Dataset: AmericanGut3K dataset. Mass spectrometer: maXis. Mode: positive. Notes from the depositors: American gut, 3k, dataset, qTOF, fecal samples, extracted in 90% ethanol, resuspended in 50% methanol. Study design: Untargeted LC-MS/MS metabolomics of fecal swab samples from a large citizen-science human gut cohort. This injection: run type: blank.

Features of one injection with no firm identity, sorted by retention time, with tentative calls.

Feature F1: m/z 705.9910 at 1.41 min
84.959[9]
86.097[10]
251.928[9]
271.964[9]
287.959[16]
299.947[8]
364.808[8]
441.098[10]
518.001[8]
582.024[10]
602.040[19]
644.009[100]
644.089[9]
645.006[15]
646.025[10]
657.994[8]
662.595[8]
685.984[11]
Precursor loses HF to 685.984. Small ions: 86.097 C5H12N+.

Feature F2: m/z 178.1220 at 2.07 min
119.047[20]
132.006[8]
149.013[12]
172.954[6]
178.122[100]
Ion formula C11H16NO+; adduct and structure open. This scan alone may not settle the call.

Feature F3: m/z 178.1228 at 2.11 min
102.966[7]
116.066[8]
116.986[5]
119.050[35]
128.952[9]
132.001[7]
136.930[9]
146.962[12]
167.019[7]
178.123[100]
Ion formula probably C11H16NO+.

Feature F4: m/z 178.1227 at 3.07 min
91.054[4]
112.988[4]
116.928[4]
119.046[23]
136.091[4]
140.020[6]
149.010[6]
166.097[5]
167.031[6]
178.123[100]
Ion formula probably C11H16NO+.

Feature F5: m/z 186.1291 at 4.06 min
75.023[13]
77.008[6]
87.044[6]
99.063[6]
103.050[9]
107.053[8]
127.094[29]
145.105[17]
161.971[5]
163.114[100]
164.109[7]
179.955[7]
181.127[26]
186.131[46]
No confident match or formula.

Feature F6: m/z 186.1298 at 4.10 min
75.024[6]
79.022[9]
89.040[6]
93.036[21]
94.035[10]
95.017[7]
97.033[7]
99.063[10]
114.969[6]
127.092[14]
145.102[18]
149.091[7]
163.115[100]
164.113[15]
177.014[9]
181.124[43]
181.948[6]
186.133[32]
Small ions: 145.102 C11H13+.

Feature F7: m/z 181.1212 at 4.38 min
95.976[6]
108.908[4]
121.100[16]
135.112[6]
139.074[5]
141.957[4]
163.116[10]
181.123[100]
Ion formula probably C11H17O2+.

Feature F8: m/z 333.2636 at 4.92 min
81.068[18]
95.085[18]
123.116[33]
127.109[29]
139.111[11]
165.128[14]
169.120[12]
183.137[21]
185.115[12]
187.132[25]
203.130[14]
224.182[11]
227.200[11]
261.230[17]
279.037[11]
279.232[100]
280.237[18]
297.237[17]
C18H37O5+; most likely C18H36O5 as [M+H]+. No structure assigned. (p = 0.80).
Peaks:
279.232 C18H31O2+
227.200 C14H27O2+
187.132 C10H19O3+
183.137 C11H19O2+
139.111 C9H15O+
123.116 C9H15+
95.085 C7H11+

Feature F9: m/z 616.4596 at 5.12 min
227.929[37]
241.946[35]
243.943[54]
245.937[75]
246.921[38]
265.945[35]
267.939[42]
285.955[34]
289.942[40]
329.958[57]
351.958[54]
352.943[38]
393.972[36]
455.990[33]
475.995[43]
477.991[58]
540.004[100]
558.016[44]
Ion formula probably C30H66NO11+. This scan alone may not settle the call. Much of the strong signal is not assigned to this ion.

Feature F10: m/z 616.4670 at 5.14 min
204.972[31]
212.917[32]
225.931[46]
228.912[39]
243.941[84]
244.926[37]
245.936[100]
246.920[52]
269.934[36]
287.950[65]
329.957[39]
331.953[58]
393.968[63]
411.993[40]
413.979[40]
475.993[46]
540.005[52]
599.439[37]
Ion formula probably C30H66NO11+. This scan alone may not settle the call. Much of the strong signal is not assigned to this ion.

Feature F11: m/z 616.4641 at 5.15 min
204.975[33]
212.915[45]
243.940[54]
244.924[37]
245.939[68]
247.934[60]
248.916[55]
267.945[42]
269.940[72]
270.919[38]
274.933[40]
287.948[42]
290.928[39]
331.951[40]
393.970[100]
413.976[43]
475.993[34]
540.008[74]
Ion formula probably C30H66NO11+. This scan alone may not settle the call. Much of the strong signal is not assigned to this ion.

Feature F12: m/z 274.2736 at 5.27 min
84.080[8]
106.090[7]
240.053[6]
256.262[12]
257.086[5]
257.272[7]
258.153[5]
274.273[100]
Ion formula C16H36NO2+; adduct and structure open. (p = 0.99).
Peaks:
274.273 precursor
256.262 C16H34NO+
84.080 C5H10N+
Structure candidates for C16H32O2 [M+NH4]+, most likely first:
0.30 Palmitic acid, CCCCCCCCCCCCCCCC(=O)O
0.03 Methyl pentadecanoate, CCCCCCCCCCCCCCC(=O)OC
0.67 something else

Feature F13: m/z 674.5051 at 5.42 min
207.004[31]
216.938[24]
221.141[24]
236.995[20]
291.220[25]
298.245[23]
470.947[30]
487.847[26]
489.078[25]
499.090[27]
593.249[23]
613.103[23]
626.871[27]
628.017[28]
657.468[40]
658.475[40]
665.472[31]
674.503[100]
Ion formula probably C33H72NO12+. This scan alone may not settle the call. Much of the strong signal is not assigned to this ion.

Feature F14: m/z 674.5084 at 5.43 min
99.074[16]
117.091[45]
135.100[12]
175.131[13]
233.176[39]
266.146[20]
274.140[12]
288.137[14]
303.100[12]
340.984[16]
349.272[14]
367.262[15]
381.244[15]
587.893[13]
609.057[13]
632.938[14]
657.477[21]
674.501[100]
Ion formula probably C33H72NO12+. This scan alone may not settle the call.

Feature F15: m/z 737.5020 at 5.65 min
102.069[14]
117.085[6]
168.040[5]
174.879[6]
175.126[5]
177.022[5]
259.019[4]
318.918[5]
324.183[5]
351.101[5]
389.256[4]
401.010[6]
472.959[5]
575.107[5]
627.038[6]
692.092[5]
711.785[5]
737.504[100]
Ion formula probably C36H74NaO13+. Another ion of the same compound would help confirm this.

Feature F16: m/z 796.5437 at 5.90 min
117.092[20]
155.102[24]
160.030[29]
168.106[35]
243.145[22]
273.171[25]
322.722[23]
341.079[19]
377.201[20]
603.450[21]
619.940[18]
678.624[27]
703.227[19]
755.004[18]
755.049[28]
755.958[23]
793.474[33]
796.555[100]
Ion formula probably C42H80NNaO9P+. Another ion of the same compound would help confirm this.

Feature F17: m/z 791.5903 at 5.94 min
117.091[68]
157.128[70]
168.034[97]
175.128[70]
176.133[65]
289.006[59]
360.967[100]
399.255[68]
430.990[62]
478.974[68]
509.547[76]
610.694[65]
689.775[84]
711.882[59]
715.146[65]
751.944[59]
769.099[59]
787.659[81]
Ion formula probably C42H84N2O9P+. This scan alone may not settle the call. Much of the strong signal is not assigned to this ion.

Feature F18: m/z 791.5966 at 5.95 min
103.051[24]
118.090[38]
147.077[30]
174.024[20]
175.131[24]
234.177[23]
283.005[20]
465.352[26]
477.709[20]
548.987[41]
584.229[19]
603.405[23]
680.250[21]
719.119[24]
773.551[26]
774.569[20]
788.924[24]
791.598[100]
Ion formula probably C42H84N2O9P+. This scan alone may not settle the call.

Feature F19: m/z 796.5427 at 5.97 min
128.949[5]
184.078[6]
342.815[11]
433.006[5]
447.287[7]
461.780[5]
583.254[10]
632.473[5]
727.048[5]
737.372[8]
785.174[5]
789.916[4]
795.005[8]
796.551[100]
Ion formula probably C42H80NNaO9P+. Another ion of the same compound would help confirm this.

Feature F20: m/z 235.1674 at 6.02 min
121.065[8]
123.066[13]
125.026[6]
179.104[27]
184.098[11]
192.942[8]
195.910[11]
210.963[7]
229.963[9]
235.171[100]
Precursor loses C4H8 to 179.104. Small ions: 121.065 C8H9O+.

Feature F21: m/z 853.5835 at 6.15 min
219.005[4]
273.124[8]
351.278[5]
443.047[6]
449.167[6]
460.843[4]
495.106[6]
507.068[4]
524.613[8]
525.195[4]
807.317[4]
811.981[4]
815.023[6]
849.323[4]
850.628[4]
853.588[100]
Ion formula probably C42H86NaO15+. Another ion of the same compound would help confirm this.

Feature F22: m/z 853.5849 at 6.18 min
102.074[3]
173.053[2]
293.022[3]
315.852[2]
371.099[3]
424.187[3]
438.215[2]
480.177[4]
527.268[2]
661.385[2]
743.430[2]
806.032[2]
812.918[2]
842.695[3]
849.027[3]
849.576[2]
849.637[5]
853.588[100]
Ion formula probably C42H86NaO15+. Another ion of the same compound would help confirm this.

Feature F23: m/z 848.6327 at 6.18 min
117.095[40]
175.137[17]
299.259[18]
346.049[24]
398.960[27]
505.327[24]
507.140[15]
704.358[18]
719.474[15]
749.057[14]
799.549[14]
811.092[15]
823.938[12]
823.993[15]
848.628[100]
Ion formula probably C42H90NO15+. This scan alone may not settle the call.

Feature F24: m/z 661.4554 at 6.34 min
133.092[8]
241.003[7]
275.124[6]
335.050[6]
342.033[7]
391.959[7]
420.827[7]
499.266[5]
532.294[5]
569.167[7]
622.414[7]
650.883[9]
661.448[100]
Ion formula probably C35H65O11+. This scan alone may not settle the call.

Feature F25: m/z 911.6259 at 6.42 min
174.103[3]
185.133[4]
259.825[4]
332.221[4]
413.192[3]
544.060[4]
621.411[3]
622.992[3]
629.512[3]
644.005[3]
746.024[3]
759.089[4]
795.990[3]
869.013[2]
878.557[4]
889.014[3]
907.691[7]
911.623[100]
Ion formula probably C45H92NaO16+. Another ion of the same compound would help confirm this.
